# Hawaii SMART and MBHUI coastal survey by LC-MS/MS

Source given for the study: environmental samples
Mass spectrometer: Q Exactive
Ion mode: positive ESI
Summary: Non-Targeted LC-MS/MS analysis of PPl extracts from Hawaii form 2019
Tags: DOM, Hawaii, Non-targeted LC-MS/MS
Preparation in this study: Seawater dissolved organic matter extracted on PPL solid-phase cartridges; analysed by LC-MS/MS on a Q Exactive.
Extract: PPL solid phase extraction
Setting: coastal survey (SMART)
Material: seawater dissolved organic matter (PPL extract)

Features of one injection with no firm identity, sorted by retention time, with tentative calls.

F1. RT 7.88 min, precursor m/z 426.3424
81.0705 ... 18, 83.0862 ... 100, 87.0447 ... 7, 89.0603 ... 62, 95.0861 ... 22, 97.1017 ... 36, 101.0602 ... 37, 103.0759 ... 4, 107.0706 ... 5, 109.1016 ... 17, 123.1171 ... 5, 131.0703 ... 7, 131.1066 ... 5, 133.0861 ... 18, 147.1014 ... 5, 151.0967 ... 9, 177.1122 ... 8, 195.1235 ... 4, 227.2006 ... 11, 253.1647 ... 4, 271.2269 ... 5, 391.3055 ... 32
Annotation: Likely formula C21H44O7 ([M+NH4]+, ion C21H48NO7+). Confidence 0.79.
Annotated peaks: m/z 81.0705 C6H9+; m/z 83.0862 C6H11+; m/z 87.0447 C4H7O2+; m/z 89.0603 C4H9O2+; m/z 95.0861 C7H11+; m/z 97.1017 C7H13+; m/z 101.0602 C5H9O2+; m/z 103.0759 C5H11O2+; m/z 107.0706 C4H11O3+; m/z 109.1016 C8H13+; m/z 123.1171 C9H15+; m/z 131.0703 C6H11O3+; m/z 131.1066 C7H15O2+; m/z 133.0861 C6H13O3+; m/z 147.1014 C7H15O3+; m/z 151.0967 C6H15O4+; m/z 177.1122 C8H17O4+; m/z 227.2006 C14H27O2+; m/z 391.3055 C21H43O6+

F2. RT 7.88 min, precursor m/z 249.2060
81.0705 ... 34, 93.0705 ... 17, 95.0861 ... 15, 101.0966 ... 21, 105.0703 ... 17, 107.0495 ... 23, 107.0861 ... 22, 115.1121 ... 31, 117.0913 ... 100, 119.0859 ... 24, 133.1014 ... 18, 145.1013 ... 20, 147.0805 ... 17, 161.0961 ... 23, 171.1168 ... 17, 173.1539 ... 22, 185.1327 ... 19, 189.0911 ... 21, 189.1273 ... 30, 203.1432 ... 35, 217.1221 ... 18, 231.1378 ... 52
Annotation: Likely formula C13H28O4 ([M+H]+, ion C13H29O4+). Confidence 0.88.
Annotated peaks: m/z 81.0705 C6H9+; m/z 93.0705 C7H9+; m/z 95.0861 C7H11+; m/z 101.0966 C6H13O+; m/z 105.0703 C8H9+; m/z 107.0861 C8H11+; m/z 115.1121 C7H15O+; m/z 117.0913 C6H13O2+; m/z 119.0859 C9H11+; m/z 133.1014 C10H13+; m/z 173.1539 C10H21O2+

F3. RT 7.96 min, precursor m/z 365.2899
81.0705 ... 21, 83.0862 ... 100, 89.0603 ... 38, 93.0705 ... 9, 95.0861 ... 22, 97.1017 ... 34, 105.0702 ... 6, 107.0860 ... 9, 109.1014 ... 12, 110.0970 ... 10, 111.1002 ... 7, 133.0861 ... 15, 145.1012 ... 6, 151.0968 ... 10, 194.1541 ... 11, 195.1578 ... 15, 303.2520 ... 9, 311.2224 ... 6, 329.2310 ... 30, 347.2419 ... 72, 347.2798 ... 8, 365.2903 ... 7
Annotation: Likely formula C19H40O6 ([M+H]+, ion C19H41O6+). Confidence 0.85.
Annotated peaks: m/z 81.0705 C6H9+; m/z 83.0862 C6H11+; m/z 89.0603 C4H9O2+; m/z 93.0705 C7H9+; m/z 95.0861 C7H11+; m/z 97.1017 C7H13+; m/z 105.0702 C8H9+; m/z 107.0860 C8H11+; m/z 109.1014 C8H13+; m/z 133.0861 C6H13O3+; m/z 145.1012 C11H13+; m/z 151.0968 C6H15O4+; m/z 347.2798 C19H39O5+; m/z 365.2903 C19H41O6+ (precursor)

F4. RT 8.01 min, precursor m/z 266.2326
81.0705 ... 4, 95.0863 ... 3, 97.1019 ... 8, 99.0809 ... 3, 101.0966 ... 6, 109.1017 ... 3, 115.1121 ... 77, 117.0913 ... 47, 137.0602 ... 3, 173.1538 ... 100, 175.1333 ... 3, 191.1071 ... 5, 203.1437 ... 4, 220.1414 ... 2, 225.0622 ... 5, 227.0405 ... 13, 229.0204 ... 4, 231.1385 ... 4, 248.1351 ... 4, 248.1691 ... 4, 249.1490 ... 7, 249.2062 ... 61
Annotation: [M+NH4]+ of C13H28O4; a weak lead is Tri(propylene glycol) butyl ether, CCCCOCC(C)OCC(C)OCC(C)O or something close to it. Class: Organooxygen compounds. Confidence 0.51.
Candidates for C13H28O4 [M+NH4]+, with the chance of each: Tri(propylene glycol) butyl ether, CCCCOCC(C)OCC(C)OCC(C)O: 7%; 3-[3-(3-butoxypropoxy)propoxy]propan-1-ol, CCCCOCCCOCCCOCCCO: 5%; something else: 88%
Annotated peaks: m/z 97.1019 C7H13+; m/z 101.0966 C6H13O+; m/z 115.1121 C7H15O+; m/z 117.0913 C6H13O2+; m/z 173.1538 C10H21O2+; m/z 249.2062 C13H29O4+

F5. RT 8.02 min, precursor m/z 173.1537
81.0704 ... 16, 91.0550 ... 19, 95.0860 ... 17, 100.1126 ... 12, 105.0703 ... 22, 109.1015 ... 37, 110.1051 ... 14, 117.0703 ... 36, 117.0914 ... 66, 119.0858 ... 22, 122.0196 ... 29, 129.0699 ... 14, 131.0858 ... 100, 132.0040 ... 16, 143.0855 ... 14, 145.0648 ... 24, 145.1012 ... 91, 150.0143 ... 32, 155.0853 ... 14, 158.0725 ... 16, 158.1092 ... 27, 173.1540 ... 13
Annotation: Likely formula C10H20O2 ([M+H]+, ion C10H21O2+).

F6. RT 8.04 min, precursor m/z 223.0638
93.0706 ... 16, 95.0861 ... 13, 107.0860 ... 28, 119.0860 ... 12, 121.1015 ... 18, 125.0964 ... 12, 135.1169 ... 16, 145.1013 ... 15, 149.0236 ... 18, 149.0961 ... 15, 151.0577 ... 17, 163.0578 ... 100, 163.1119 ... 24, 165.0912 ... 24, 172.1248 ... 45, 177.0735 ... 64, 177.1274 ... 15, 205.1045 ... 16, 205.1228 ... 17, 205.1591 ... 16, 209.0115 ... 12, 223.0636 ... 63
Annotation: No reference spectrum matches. No confident formula. Small ions: 125.0964 C8H13O+, 119.0860 C9H11+, 107.0860 C8H11+, 95.0861 C7H11+, 93.0706 C7H9+.

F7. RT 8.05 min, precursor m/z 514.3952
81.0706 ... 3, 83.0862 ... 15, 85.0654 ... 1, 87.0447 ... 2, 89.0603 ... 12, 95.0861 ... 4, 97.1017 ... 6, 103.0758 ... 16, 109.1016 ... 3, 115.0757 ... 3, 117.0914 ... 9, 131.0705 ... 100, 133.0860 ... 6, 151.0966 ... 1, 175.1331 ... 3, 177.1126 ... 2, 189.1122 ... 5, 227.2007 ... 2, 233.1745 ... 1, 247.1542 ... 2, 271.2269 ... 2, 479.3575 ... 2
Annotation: Likely formula C25H52O9 ([M+NH4]+, ion C25H56NO9+). Confidence 0.82.
Annotated peaks: m/z 83.0862 C6H11+; m/z 89.0603 C4H9O2+; m/z 97.1017 C7H13+; m/z 103.0758 C5H11O2+; m/z 117.0914 C6H13O2+; m/z 131.0705 C6H11O3+; m/z 133.0860 C6H13O3+; m/z 189.1122 C9H17O4+

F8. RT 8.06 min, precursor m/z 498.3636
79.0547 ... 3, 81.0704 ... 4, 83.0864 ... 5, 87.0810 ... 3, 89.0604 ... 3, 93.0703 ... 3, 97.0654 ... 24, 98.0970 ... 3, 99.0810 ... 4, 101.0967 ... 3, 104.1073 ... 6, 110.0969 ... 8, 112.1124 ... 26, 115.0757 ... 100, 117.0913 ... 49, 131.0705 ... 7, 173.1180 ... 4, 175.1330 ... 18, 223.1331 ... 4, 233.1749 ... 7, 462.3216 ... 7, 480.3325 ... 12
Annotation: Tentative composition C24H52NO9+. This scan alone may not settle the call. Confidence 0.75.
Annotated peaks: m/z 81.0704 C6H9+; m/z 83.0864 C6H11+; m/z 97.0654 C6H9O+; m/z 115.0757 C6H11O2+; m/z 117.0913 C6H13O2+; m/z 131.0705 C6H11O3+; m/z 173.1180 C9H17O3+; m/z 175.1330 C9H19O3+; m/z 233.1749 C12H25O4+

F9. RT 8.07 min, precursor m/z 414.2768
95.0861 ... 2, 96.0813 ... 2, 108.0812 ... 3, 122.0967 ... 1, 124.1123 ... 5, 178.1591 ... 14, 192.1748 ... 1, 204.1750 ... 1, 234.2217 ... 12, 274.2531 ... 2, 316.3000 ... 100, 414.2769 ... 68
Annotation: Tentative composition C22H41NO4P+. Confidence 0.53.
Annotated peaks: m/z 124.1123 C8H14N+; m/z 178.1591 C12H20N+; m/z 234.2217 C16H28N+; m/z 316.3000 C22H38N+; m/z 414.2769 C22H41NO4P+ (precursor)

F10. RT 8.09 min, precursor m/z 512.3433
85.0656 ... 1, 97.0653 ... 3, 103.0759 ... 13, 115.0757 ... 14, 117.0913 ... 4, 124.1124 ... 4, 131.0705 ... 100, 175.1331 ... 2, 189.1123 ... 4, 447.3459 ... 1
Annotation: Tentative composition C24H50NO10+. Confidence 0.59.
Annotated peaks: m/z 103.0759 C5H11O2+; m/z 115.0757 C6H11O2+; m/z 117.0913 C6H13O2+; m/z 131.0705 C6H11O3+

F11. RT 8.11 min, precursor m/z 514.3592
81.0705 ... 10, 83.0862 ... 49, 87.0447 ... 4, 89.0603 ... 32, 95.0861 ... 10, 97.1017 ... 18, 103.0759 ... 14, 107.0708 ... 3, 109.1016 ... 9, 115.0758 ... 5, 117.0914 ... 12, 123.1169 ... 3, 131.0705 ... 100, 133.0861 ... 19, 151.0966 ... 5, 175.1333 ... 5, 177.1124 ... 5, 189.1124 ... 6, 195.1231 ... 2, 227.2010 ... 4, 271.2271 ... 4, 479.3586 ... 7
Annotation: Likely formula C24H48O10 ([M+NH4]+, ion C24H52NO10+). This scan alone may not settle the call. Confidence 0.91.
Annotated peaks: m/z 81.0705 C6H9+; m/z 83.0862 C6H11+; m/z 87.0447 C4H7O2+; m/z 89.0603 C4H9O2+; m/z 95.0861 C7H11+; m/z 97.1017 C7H13+; m/z 103.0759 C5H11O2+; m/z 109.1016 C8H13+; m/z 115.0758 C6H11O2+; m/z 117.0914 C6H13O2+; m/z 131.0705 C6H11O3+; m/z 133.0861 C6H13O3+; m/z 151.0966 C6H15O4+; m/z 175.1333 C9H19O3+; m/z 177.1124 C8H17O4+; m/z 189.1124 C9H17O4+; m/z 271.2271 C16H31O3+

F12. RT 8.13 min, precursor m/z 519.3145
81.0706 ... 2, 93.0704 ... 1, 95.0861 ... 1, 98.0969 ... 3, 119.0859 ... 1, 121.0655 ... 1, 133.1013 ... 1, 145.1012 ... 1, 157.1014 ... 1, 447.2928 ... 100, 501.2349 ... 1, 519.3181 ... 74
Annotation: Likely formula C24H48O10 ([M+Na]+, ion C24H48NaO10+). This ion alone may not settle the call. Confidence 0.83.
Annotated peaks: m/z 447.2928 C21H44NaO8+; m/z 519.3181 C24H48NaO10+ (precursor)

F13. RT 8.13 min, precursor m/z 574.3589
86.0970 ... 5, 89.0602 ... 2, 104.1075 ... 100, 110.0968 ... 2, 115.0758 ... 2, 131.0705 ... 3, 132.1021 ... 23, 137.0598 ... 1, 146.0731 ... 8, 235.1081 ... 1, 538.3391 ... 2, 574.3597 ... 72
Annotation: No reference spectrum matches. Ranked ion formulas (unconfirmed): C29H52NO10+ 0.87. Assuming C29H52NO10+: assigned ions: 132.1021 C6H14NO2+, 104.1075 C5H14NO+, 86.0970 C5H12N+.

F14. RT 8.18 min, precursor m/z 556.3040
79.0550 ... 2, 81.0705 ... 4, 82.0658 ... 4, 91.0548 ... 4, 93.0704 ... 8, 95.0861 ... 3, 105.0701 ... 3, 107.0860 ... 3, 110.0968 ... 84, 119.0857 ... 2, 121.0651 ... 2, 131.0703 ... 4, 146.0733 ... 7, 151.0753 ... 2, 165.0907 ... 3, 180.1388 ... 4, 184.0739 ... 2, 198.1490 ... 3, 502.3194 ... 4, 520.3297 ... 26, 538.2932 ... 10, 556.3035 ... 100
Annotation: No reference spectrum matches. Ranked ion formulas (unconfirmed): C29H47ClNO7+ 0.11. Small ions: 110.0968 C7H12N+, 93.0704 C7H9+, 81.0705 C6H9+.

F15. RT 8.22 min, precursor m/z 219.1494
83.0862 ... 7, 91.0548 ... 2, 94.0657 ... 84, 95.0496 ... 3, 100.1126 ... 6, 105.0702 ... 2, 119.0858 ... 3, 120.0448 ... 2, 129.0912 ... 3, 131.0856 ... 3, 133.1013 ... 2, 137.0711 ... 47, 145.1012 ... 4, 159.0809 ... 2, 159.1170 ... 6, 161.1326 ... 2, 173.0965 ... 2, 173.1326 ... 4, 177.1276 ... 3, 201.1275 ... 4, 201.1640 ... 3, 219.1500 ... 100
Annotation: Likely 1-cyclohexyl-3-phenylurea, O=C(Nc1ccccc1)NC1CCCCC1 (C13H18N2O, [M+H]+). Class: Benzene and substituted derivatives. Confidence 0.77.
Candidates for C13H18N2O [M+H]+, with the chance of each: 1-cyclohexyl-3-phenylurea, O=C(Nc1ccccc1)NC1CCCCC1: 77%; something else: 23%
Annotated peaks: m/z 83.0862 C6H11+; m/z 94.0657 C6H8N+; m/z 100.1126 C6H14N+; m/z 137.0711 C7H9N2O+; m/z 145.1012 C11H13+; m/z 159.1170 C12H15+; m/z 219.1500 C13H19N2O+ (precursor)

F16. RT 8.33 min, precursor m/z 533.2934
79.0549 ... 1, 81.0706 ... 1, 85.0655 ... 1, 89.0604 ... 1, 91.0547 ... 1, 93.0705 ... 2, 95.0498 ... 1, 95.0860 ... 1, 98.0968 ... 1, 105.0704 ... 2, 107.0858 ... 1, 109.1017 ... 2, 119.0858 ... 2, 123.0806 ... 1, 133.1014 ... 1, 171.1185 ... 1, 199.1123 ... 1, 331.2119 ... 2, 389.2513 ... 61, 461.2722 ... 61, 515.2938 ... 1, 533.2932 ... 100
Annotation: Likely formula C24H46O11 ([M+Na]+, ion C24H46NaO11+). Confidence 0.72.
Annotated peaks: m/z 389.2513 C18H38NaO7+; m/z 461.2722 C21H42NaO9+; m/z 533.2932 C24H46NaO11+ (precursor)

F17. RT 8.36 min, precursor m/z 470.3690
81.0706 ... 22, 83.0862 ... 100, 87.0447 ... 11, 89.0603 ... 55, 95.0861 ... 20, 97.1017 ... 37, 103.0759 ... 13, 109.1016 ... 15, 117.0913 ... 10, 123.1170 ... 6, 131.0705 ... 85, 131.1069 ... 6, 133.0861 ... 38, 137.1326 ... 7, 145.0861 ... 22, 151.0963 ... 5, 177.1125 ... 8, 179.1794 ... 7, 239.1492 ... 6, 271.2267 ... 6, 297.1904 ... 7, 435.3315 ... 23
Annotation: Likely formula C23H48O8 ([M+NH4]+, ion C23H52NO8+). Confidence 0.82.
Annotated peaks: m/z 81.0706 C6H9+; m/z 83.0862 C6H11+; m/z 87.0447 C4H7O2+; m/z 89.0603 C4H9O2+; m/z 95.0861 C7H11+; m/z 97.1017 C7H13+; m/z 103.0759 C5H11O2+; m/z 109.1016 C8H13+; m/z 117.0913 C6H13O2+; m/z 123.1170 C9H15+; m/z 131.0705 C6H11O3+; m/z 131.1069 C7H15O2+; m/z 133.0861 C6H13O3+; m/z 137.1326 C10H17+; m/z 145.0861 C7H13O3+; m/z 151.0963 C6H15O4+; m/z 177.1125 C8H17O4+; m/z 179.1794 C13H23+; m/z 239.1492 C10H23O6+; m/z 435.3315 C23H47O7+

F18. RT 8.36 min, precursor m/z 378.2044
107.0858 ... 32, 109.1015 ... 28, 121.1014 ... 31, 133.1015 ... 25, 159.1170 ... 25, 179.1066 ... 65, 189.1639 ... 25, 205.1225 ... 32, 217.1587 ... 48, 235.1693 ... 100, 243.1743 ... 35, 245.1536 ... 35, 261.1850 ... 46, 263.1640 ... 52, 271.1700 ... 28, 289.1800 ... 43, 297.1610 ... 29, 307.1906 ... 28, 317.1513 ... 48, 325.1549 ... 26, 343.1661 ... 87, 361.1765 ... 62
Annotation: Tentative composition C18H33ClNO5+. Confidence 0.76.
Annotated peaks: m/z 107.0858 C8H11+; m/z 109.1015 C8H13+; m/z 121.1014 C9H13+; m/z 133.1015 C10H13+; m/z 159.1170 C12H15+; m/z 179.1066 C11H15O2+; m/z 189.1639 C14H21+; m/z 205.1225 C13H17O2+; m/z 217.1587 C15H21O+; m/z 235.1693 C15H23O2+; m/z 243.1743 C17H23O+; m/z 245.1536 C16H21O2+; m/z 261.1850 C17H25O2+; m/z 263.1640 C16H23O3+; m/z 317.1513 C16H26ClO4+

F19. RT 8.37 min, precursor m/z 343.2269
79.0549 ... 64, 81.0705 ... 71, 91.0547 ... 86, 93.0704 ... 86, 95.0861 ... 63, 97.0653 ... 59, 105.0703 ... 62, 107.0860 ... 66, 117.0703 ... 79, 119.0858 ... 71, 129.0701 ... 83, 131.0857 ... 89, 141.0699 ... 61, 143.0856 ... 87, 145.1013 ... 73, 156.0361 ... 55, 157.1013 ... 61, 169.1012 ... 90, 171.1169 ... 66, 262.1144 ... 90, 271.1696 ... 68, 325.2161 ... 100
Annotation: Likely Iloprost, CC#CCC(C)C(O)C=CC1C(O)CC2CC(=CCCCC(=O)O)CC21 (C22H32O4, [M+H-H2O]+). Confidence 0.77.
Candidates for C22H32O4 [M+H-H2O]+, with the chance of each: Iloprost, CC#CCC(C)C(O)C=CC1C(O)CC2CC(=CCCCC(=O)O)CC21: 77%; something else: 23%
Annotated peaks: m/z 79.0549 C6H7+; m/z 81.0705 C6H9+; m/z 91.0547 C7H7+; m/z 93.0704 C7H9+; m/z 95.0861 C7H11+; m/z 97.0653 C6H9O+; m/z 105.0703 C8H9+; m/z 107.0860 C8H11+; m/z 117.0703 C9H9+; m/z 119.0858 C9H11+; m/z 129.0701 C10H9+; m/z 131.0857 C10H11+; m/z 141.0699 C11H9+; m/z 143.0856 C11H11+; m/z 145.1013 C11H13+; m/z 157.1013 C12H13+; m/z 169.1012 C13H13+; m/z 171.1169 C13H15+; m/z 271.1696 C18H23O2+; m/z 325.2161 C22H29O2+

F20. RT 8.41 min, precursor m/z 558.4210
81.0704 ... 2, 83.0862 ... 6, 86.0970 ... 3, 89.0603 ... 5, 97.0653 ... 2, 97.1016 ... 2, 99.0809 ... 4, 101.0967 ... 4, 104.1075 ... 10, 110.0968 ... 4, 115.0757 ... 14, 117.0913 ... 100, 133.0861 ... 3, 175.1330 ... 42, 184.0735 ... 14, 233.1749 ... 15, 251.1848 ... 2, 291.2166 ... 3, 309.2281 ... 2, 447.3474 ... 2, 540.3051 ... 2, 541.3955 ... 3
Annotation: [M+NH4]+ of C27H56O10; best candidate, uncertain: PPG (9), CC(O)COC(C)COC(C)COC(C)COC(C)COC(C)COC(C)COC(C)COC(C)CO. Class: Organooxygen compounds. Confidence 0.65.
Candidates for C27H56O10 [M+NH4]+, with the chance of each: PPG (9), CC(O)COC(C)COC(C)COC(C)COC(C)COC(C)COC(C)COC(C)COC(C)CO: 65%; something else: 35%
Annotated peaks: m/z 83.0862 C6H11+; m/z 89.0603 C4H9O2+; m/z 115.0757 C6H11O2+; m/z 117.0913 C6H13O2+; m/z 175.1330 C9H19O3+; m/z 184.0735 C9H12O4+•; m/z 233.1749 C12H25O4+

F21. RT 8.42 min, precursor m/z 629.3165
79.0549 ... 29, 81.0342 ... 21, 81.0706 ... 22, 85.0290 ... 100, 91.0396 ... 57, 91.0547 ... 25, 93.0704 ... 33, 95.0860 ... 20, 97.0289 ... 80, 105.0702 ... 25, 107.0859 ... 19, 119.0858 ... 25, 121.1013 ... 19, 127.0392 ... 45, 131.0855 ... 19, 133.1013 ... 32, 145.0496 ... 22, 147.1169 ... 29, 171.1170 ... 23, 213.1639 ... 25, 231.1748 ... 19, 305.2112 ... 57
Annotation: Tentative composition C31H49O13+.
Annotated peaks: m/z 79.0549 C6H7+; m/z 81.0342 C5H5O+; m/z 81.0706 C6H9+; m/z 85.0290 C4H5O2+; m/z 91.0396 C3H7O3+; m/z 91.0547 C7H7+; m/z 93.0704 C7H9+; m/z 95.0860 C7H11+; m/z 97.0289 C5H5O2+; m/z 105.0702 C8H9+; m/z 107.0859 C8H11+; m/z 119.0858 C9H11+; m/z 121.1013 C9H13+; m/z 127.0392 C6H7O3+; m/z 131.0855 C10H11+; m/z 133.1013 C10H13+; m/z 145.0496 C6H9O4+; m/z 147.1169 C11H15+; m/z 171.1170 C13H15+; m/z 213.1639 C16H21+; m/z 231.1748 C16H23O+; m/z 305.2112 C19H29O3+

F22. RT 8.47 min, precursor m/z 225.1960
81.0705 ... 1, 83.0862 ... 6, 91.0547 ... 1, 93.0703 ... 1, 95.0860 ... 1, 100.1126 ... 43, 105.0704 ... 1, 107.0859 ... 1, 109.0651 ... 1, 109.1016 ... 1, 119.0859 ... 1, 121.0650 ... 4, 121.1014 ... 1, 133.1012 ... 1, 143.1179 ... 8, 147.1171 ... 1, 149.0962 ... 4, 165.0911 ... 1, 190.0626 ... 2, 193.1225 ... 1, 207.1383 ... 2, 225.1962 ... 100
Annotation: Likely Dicyclohexylurea, O=C(NC1CCCCC1)NC1CCCCC1 (C13H24N2O, [M+H]+). Confidence 0.70.
Candidates for C13H24N2O [M+H]+, with the chance of each: Dicyclohexylurea, O=C(NC1CCCCC1)NC1CCCCC1: 70%; something else: 30%
Annotated peaks: m/z 83.0862 C6H11+; m/z 100.1126 C6H14N+; m/z 121.0650 C8H9O+; m/z 143.1179 C7H15N2O+; m/z 225.1962 C13H25N2O+ (precursor)
